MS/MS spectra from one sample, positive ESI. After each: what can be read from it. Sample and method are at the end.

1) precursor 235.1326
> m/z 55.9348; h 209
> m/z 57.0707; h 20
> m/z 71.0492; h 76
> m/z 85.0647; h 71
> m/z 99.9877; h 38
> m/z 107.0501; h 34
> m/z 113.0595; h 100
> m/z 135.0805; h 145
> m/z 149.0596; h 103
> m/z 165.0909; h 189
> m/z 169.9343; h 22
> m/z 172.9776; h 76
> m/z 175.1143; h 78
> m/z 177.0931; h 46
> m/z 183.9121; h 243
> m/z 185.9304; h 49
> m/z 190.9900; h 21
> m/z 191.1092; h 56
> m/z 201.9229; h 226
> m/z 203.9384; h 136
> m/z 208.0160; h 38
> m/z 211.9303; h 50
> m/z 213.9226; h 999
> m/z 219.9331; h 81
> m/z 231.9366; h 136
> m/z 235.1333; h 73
Best ion formula, uncertain: C14H19O3+. This spectrum alone may not be enough to confirm it. Some main peaks are unassigned, so the spectrum may be mixed. Retention 260 s.

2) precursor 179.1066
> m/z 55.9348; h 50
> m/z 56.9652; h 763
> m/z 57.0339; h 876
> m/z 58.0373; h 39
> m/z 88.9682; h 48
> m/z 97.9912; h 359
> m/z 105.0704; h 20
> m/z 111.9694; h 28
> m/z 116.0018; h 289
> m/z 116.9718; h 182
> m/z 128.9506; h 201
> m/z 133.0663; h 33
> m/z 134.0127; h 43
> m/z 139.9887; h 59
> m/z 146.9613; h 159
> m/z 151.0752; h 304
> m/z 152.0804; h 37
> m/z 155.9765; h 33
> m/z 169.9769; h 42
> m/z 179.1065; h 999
Likely formula C11H14O2 ([M+H]+, ion C11H15O2+). Retention 256 s.

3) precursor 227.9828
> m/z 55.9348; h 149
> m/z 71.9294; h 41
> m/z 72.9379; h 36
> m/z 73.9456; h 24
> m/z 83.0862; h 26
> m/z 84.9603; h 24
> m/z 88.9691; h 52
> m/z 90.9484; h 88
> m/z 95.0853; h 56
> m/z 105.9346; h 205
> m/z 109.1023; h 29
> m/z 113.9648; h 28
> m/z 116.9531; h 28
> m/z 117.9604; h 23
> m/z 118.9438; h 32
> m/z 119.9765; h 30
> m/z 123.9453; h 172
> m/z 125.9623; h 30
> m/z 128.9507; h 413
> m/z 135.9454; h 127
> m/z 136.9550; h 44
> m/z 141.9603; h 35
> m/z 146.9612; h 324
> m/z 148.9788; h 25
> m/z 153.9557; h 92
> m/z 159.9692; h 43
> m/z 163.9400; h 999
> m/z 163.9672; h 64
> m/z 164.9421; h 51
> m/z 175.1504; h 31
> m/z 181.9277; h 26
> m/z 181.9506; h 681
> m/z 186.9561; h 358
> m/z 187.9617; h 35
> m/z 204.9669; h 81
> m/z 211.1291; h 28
Likely inorganic or metal-containing ion. Estimated probability 0.80. Retention 233 s.

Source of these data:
Acquired on: Q Exactive
Preparation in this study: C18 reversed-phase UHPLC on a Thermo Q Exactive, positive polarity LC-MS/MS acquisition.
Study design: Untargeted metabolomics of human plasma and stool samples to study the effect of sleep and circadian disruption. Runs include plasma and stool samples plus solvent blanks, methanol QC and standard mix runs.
Method: C18 RP-UHPLC, positive mode, Q Exactive
Run type: pooled QC
Title: ONR HumanStudy
